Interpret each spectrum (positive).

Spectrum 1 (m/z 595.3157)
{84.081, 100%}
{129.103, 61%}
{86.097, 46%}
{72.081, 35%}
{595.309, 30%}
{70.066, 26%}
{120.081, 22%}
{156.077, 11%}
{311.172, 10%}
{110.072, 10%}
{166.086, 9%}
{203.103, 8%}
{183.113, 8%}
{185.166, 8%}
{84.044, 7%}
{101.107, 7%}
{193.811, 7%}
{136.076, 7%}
Small ions: 136.076 C8H10NO+, 120.081 C8H10N+, 101.107 C5H13N2+, 86.097 C5H12N+, 84.081 C5H10N+, 84.044 C4H6NO+, 72.081 C4H10N+, 70.066 C4H8N+. Formula: undetermined. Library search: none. It comes off at 0.8 min.

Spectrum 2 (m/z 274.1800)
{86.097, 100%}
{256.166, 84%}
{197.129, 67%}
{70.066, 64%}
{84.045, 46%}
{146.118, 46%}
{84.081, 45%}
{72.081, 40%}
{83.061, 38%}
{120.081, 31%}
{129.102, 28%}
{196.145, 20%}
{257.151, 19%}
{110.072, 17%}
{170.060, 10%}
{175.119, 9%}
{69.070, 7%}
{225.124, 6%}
Small ions: 120.081 C8H10N+, 110.072 C5H8N3+, 86.097 C5H12N+, 84.081 C5H10N+, 84.045 C4H6NO+, 83.061 C4H7N2+, 72.081 C4H10N+, 70.066 C4H8N+, 69.070 C5H9+. Formula: undetermined. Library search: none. It comes off at 1.9 min.

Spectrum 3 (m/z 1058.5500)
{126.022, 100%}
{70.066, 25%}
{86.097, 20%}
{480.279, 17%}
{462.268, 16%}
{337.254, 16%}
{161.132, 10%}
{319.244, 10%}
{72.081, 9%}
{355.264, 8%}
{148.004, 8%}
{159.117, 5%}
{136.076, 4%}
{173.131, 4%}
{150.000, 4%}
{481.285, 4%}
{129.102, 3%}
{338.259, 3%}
Small ions: 161.132 C12H17+, 86.097 C5H12N+, 72.081 C4H10N+, 70.066 C4H8N+. Formula: undetermined. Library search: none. It comes off at 3.7 min.

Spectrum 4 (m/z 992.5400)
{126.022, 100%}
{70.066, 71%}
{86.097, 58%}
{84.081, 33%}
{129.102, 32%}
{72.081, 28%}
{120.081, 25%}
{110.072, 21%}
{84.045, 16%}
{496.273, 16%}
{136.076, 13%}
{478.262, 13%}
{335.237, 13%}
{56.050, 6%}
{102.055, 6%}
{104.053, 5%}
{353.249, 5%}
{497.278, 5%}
Best ion formula, uncertain: C52H83N2O12S2+. What was isolated is the M+1 isotope of that ion. It comes off at 3.9 min.

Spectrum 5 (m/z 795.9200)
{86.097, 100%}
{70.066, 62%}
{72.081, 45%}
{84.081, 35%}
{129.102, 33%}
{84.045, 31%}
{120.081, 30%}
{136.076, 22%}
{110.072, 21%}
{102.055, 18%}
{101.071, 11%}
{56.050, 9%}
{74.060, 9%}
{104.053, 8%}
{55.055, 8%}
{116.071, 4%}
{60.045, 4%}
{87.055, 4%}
Small ions: 136.076 C8H10NO+, 120.081 C8H10N+, 102.055 C4H8NO2+, 101.071 C4H9N2O+, 86.097 C5H12N+, 84.081 C5H10N+, 84.045 C4H6NO+, 74.060 C3H8NO+, 72.081 C4H10N+, 70.066 C4H8N+, 56.050 C3H6N+, 55.055 C4H7+. Formula: undetermined. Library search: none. It comes off at 4.4 min.

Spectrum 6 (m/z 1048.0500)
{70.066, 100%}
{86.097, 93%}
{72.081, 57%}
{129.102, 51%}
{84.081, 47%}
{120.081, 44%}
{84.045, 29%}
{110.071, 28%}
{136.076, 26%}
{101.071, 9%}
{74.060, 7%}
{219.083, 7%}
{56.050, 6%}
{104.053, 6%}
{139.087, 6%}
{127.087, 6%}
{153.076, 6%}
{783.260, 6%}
Small ions: 139.087 C7H11N2O+, 136.076 C8H10NO+, 127.087 C6H11N2O+, 120.081 C8H10N+, 110.071 C5H8N3+, 101.071 C4H9N2O+, 86.097 C5H12N+, 84.081 C5H10N+, 84.045 C4H6NO+, 74.060 C3H8NO+, 72.081 C4H10N+, 70.066 C4H8N+, 56.050 C3H6N+. Formula: undetermined. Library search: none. It comes off at 4.4 min.

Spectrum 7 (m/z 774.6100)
{86.097, 100%} [C5H12N+]
{70.065, 55%} [C4H8N+]
{72.081, 45%} [C4H10N+]
{84.081, 45%} [C5H10N+]
{120.081, 32%} [C8H10N+]
{129.102, 32%}
{84.045, 28%} [C4H6NO+]
{136.076, 15%} [C8H10NO+]
{110.071, 13%} [C5H8N3+]
{102.055, 13%} [C4H8NO2+]
{159.092, 12%} [C10H11N2+]
{55.055, 10%} [C4H7+]
{56.050, 9%} [C3H6N+]
{74.060, 5%} [C3H8NO+]
{101.071, 5%} [C4H9N2O+]
{87.100, 4%}
{88.039, 4%} [C3H6NO2+]
{87.055, 4%}
Best ion formula, uncertain: C44H80N5O6+. Another ion of the same compound would help confirm this. It comes off at 4.4 min.

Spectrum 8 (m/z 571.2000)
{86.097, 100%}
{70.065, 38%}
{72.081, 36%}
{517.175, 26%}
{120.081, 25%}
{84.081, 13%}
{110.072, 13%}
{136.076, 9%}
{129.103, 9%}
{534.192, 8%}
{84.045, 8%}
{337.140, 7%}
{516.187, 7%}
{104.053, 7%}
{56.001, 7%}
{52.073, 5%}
Small ions: 136.076 C8H10NO+, 120.081 C8H10N+, 110.072 C5H8N3+, 86.097 C5H12N+, 84.081 C5H10N+, 84.045 C4H6NO+, 72.081 C4H10N+, 70.065 C4H8N+. Formula: undetermined. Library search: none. It comes off at 4.5 min.

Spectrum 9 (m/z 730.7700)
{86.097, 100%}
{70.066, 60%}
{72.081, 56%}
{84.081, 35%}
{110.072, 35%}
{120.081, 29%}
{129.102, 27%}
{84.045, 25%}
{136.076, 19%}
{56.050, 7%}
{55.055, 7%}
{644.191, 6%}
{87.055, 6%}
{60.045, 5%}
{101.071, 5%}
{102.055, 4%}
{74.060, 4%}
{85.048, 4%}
Small ions: 136.076 C8H10NO+, 120.081 C8H10N+, 110.072 C5H8N3+, 87.055 C3H7N2O+, 86.097 C5H12N+, 84.081 C5H10N+, 84.045 C4H6NO+, 72.081 C4H10N+, 70.066 C4H8N+, 56.050 C3H6N+, 55.055 C4H7+. Formula: undetermined. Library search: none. It comes off at 4.6 min.

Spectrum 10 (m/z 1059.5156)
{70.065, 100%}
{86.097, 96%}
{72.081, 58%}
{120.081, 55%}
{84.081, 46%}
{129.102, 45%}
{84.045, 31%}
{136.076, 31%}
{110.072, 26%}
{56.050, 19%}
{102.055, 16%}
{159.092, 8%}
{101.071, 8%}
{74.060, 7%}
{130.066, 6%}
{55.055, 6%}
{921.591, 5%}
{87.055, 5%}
Small ions: 159.092 C10H11N2+, 136.076 C8H10NO+, 130.066 C9H8N+, 120.081 C8H10N+, 110.072 C5H8N3+, 102.055 C4H8NO2+, 101.071 C4H9N2O+, 87.055 C3H7N2O+, 86.097 C5H12N+, 84.081 C5H10N+, 84.045 C4H6NO+, 74.060 C3H8NO+, 72.081 C4H10N+, 70.065 C4H8N+, 56.050 C3H6N+, 55.055 C4H7+. Formula: undetermined. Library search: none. It comes off at 4.7 min.

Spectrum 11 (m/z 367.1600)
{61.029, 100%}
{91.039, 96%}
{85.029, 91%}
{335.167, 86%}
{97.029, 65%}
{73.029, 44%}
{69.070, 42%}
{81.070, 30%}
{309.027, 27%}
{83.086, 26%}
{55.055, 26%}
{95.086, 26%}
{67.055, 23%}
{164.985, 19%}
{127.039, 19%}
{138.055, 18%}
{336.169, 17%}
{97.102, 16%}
Candidate ion formulas, none certain: C15H27O10+ 0.77. The first would be C15H26O10 as [M+H]+. If C15H27O10+: fragment formulas: 127.039 C6H7O3+, 97.102 C7H13+, 97.029 C5H5O2+, 95.086 C7H11+, 91.039 C3H7O3+, 85.029 C4H5O2+, 83.086 C6H11+, 81.070 C6H9+, 73.029 C3H5O2+, 69.070 C5H9+, 67.055 C5H7+, 61.029 C2H5O2+, 55.055 C4H7+. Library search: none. It comes off at 5.8 min.

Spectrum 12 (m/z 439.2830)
{337.205, 100%}
{319.194, 81%}
{89.060, 73%} [C4H9O2+]
{113.000, 59%} [CH6O4P+]
{133.086, 38%} [C6H13O3+]
{183.042, 36%} [C5H12O5P+]
{75.044, 30%} [C3H7O2+]
{239.149, 30%}
{57.070, 22%} [C4H9+]
{71.086, 19%} [C5H11+]
{155.011, 13%} [C3H8O5P+]
{338.206, 11%}
{393.231, 10%}
{85.101, 9%} [C6H13+]
{313.274, 7%} [C19H37O3+]
{169.027, 7%} [C4H10O5P+]
{430.756, 6%}
{171.928, 6%}
Composition C21H44O7P+; not identified further. It comes off at 7.5 min.

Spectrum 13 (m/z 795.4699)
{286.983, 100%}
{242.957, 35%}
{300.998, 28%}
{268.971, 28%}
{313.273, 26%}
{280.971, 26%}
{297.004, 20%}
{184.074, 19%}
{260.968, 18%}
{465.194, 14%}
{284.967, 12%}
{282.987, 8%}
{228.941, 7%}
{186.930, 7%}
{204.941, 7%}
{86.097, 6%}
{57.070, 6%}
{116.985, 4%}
Small ions: 86.097 C5H12N+, 57.070 C4H9+. Formula: undetermined. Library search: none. It comes off at 7.6 min.

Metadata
Organism or sample type: Mus musculus
Mass spectrometer: Q Exactive
Study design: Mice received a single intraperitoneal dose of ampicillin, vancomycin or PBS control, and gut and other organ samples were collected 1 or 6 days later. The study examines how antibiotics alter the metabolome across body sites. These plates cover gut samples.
Extract: methanol-water (1:1)
Method: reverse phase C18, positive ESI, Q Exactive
Material: jejunum
Project: ABX 3D Mouse Plates 1-16
